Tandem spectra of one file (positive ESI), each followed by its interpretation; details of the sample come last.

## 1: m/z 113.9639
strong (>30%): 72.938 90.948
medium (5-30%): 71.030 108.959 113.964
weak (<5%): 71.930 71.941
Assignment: Likely iron adduct ion: FeC2H4NO+. RT 339 s.

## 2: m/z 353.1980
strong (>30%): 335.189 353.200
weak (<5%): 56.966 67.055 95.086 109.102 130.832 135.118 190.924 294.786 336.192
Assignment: Neutral losses: H2O to 335.189. Small ions: 109.102 C8H13+, 95.086 C7H11+, 67.055 C5H7+. Ranked ion formulas (unconfirmed): C19H30ClN2O2+ (score 0.19, explains 54%); C18H30N2O3P+ (score 0.09, explains 54%). RT 340 s.

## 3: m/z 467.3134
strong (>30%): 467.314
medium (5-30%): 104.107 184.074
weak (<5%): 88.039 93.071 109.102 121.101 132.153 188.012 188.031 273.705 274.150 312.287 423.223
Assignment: Small ions: 121.101 C9H13+, 109.102 C8H13+, 104.107 C5H14NO+. RT 341 s.

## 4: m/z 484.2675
strong (>30%): 88.040 [C3H6NO2+] 106.050 [C3H8NO3+] 155.010 [C3H8O5P+] 299.258 [C18H35O3+]
medium (5-30%): 57.071 [C4H9+] 69.071 [C5H9+] 83.086 [C6H11+] 95.086 [C7H11+] 97.101 [C7H13+] 98.985 [H4O4P+] 109.101 [C8H13+] 285.099 300.262 312.253 [C18H34NO3+] 373.194 379.218 432.086 449.497
Assignment: A weak lead: LPS 15:0, C21H42NO9P, [M+H]+. RT 342 s.

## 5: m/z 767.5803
strong (>30%): 357.279 [C24H37O2+]
medium (5-30%): 81.070 [C6H9+] 95.086 [C7H11+] 107.086 [C8H11+] 109.101 [C8H13+] 121.101 [C9H13+] 135.117 [C10H15+] 147.117 [C11H15+] 149.133 [C11H17+] 161.132 [C12H17+] 175.148 [C13H19+] 195.138 [C12H19O2+] 215.179 [C16H23+] 221.153 [C14H21O2+] 229.194 243.211 [C18H27+] 247.168 275.201 [C18H27O2+] 321.257 339.268 [C24H35O+] 358.282
weak (<5%): 83.086 93.070 105.070 119.086 133.101 159.117 163.148 [C12H19+] 167.106 181.122 189.164 193.122 201.164 203.180 261.185 340.271
Assignment: [M+H]+ of C48H78O7; a weak lead is CC(CCC(=O)OC1CCC2(C)C(CCC3C2CC(O)C2(C)C(C(C)CCC(=O)O)CCC32)C1)C1CCC2C3CCC4CC(O)CCC4(C)C3CC(O)C12C or something close to it. Likely class: Steroids and steroid derivatives. RT 346 s.

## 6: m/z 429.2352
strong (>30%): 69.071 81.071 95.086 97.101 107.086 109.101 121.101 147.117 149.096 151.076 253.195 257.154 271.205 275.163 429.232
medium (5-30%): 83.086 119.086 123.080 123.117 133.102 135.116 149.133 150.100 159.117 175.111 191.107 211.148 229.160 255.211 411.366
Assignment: Small ions: 159.117 C12H15+, 151.076 C9H11O2+, 149.133 C11H17+, 149.096 C10H13O+, 147.117 C11H15+, 123.117 C9H15+, 121.101 C9H13+, 119.086 C9H11+, 109.101 C8H13+, 107.086 C8H11+, 97.101 C7H13+, 95.086 C7H11+, 83.086 C6H11+. RT 349 s.

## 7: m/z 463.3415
strong (>30%): 445.331 [C28H45O4+ (H2O lost)]
medium (5-30%): 69.071 [C5H9+] 195.065 [C10H11O4+] 209.081 [C11H13O4+] 223.097 [C12H15O4+] 237.112 [C13H17O4+] 251.127 446.335 463.339 [C28H47O5+ precursor]
weak (<5%): 55.055 57.071 83.086 97.102 111.117 181.050 249.112 [C14H17O4+] 265.144 279.158 307.190 377.266 389.268 420.219
Assignment: Ion formula probably C28H47O5+. RT 349 s.

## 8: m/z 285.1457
strong (>30%): 285.146 [C16H22NaO3+ precursor]
medium (5-30%): 57.071 [C4H9+] 69.071 [C5H9+] 95.086 [C7H11+] 197.133 [C15H17+ (CH5NaO3 lost)] 239.180
weak (<5%): 52.897 58.054 83.086 [C6H11+] 154.016 157.102 [C12H13+]
Assignment: Ion formula probably C16H22NaO3+. A better scan would help confirm this. RT 350 s.
Chance of each structure for C16H22O3 [M+Na]+: fencibutirol, CCC(C(=O)O)C1(O)CCC(c2ccccc2)CC1, p=0.17; not listed, p=0.83

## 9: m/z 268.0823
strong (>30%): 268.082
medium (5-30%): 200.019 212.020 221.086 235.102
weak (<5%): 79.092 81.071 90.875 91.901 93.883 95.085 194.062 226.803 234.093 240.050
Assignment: Neutral losses: C4H8 to 212.020, C5H8 to 200.019. RT 351 s.

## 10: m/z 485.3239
strong (>30%): 441.334 [C27H46NaO3+ (CO2 lost)] 485.322 [C28H46NaO5+ precursor]
medium (5-30%): 107.049 [C7H7O+] 121.065 [C8H9O+] 183.029 [C8H7O5+] 195.029 [C9H7O5+] 285.075 297.077 379.116 391.118 442.339 467.316
weak (<5%): 84.024 91.899 97.065 165.018 [C8H5O4+] 177.018 [C9H5O4+] 241.881 243.210
Assignment: Ion C28H46NaO5+, likely [M+Na]+ of C28H46O5; structure open. A better scan would help confirm this. RT 351 s.

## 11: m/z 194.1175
strong (>30%): 135.044 [C8H7O2+ (C3H9N lost)] 194.117 [C11H16NO2+ precursor]
medium (5-30%): 58.066 [C3H8N+] 107.049 [C7H7O+ (C4H9NO lost)]
weak (<5%): 81.070 95.050 [C6H7O+ (C5H9NO lost)] 135.117 [C10H15+ (CHNO2 lost)] 136.048 189.043
Assignment: [M]+ of C11H16NO2; best candidate, uncertain: (4-carboxyphenyl)methyl-trimethylazanium, C[N+](C)(C)Cc1ccc(C(=O)O)cc1. RT 354 s.
Chance of each structure for C11H16NO2 [M]+: (4-carboxyphenyl)methyl-trimethylazanium, C[N+](C)(C)Cc1ccc(C(=O)O)cc1, p=0.57; (3-carboxyphenyl)methyl-trimethylazanium, C[N+](C)(C)Cc1cccc(C(=O)O)c1, p=0.06; not listed, p=0.37

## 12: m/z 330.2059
strong (>30%): 330.206 [C20H28NO3+ precursor]
medium (5-30%): 108.120 121.102 [C9H13+] 123.117 [C9H15+] 202.123 [C13H16NO+] 252.187 [C19H24+•] 284.201 [C19H26NO+ (CH2O2 lost)]
weak (<5%): 63.018 70.031 301.783
Assignment: Ion C20H28NO3+, likely [M+H]+ of C20H27NO3; structure open. RT 354 s.
Chance of each structure for C20H27NO3 [M+H]+: CC(C)c1ccc2c(c1)NC(=O)CC1C(C)(C(=O)O)CCCC21C, p=0.30; CC(C)c1ccc2c(c1)C(=NO)CC1C(C)(C(=O)O)CCCC21C, p=0.14; CC1(C(=O)O)CCCC2(C)C1CCC1(C)C3=C(CCC12)C(=O)N=C3 (in silico), p=0.07; not listed, p=0.49

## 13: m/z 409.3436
strong (>30%): 84.081 [C5H10N+]
medium (5-30%): 95.086 [C7H11+] 107.086 [C8H11+] 109.101 [C8H13+] 119.085 [C9H11+] 121.101 [C9H13+] 130.086 [C6H12NO2+] 135.117 [C10H15+] 137.060 [C8H9O2+] 147.113 [C6H15N2O2+] 149.096 [C10H13O+] 159.116 358.803 409.344 [C24H45N2O3+ precursor]
weak (<5%): 93.070 [C7H9+] 213.163 359.844 369.197
Assignment: A weak lead: FA 18:2 amide of lysine, C24H44N2O3, [M+H]+. RT 356 s.

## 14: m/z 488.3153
strong (>30%): 488.315 [C27H47NNaO3S+ precursor]
medium (5-30%): 132.102 [C6H14NO2+]
weak (<5%): 56.068 81.070 [C6H9+] 91.899 109.101 [C8H13+] 121.101 [C9H13+] 127.100 168.069 [C5H14NO3S+]
Assignment: Ion C27H47NNaO3S+, likely [M+Na]+ of C27H47NO3S; structure open. This ion alone may not settle the call. RT 357 s.

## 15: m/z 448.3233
strong (>30%): 75.027 [C3H7S+] 430.313
medium (5-30%): 81.071 [C6H9+] 92.053 [C3H10NS+] 93.070 [C7H9+] 107.086 [C8H11+] 109.102 [C8H13+] 127.938 135.117 [C10H15+] 145.101 [C11H13+] 147.117 [C11H15+] 174.095 [C8H16NOS+] 174.158 211.149 [C16H19+] 215.179 [C16H23+] 321.257 339.268 396.116 431.316 448.320 [C27H46NO2S+ precursor]
Assignment: Ion formula probably C27H46NO2S+. RT 358 s.

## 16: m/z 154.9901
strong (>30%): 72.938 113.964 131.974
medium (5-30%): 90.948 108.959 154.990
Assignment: Likely inorganic or metal-containing ion. RT 360 s.

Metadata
Organism or sample type: Rattus norvegicus
MS platform: Q Exactive
Study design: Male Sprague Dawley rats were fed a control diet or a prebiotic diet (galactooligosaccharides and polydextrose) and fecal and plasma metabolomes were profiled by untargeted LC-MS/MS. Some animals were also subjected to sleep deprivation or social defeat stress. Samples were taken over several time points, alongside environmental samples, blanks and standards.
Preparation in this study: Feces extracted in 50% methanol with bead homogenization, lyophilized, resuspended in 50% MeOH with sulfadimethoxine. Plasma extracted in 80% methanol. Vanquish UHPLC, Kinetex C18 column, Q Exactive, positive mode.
Material: feces
Time: time point 2
Method: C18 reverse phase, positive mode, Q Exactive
Treatment: prebiotic diet (GOS and polydextrose)
Extract: methanol-water methanol-water (1:1)
Latitude and longitude as deposited: 42.06 N, 87.67 W
Strain: Sprague Dawley
Study: ONR Primary - Stool and Plasma
Keywords: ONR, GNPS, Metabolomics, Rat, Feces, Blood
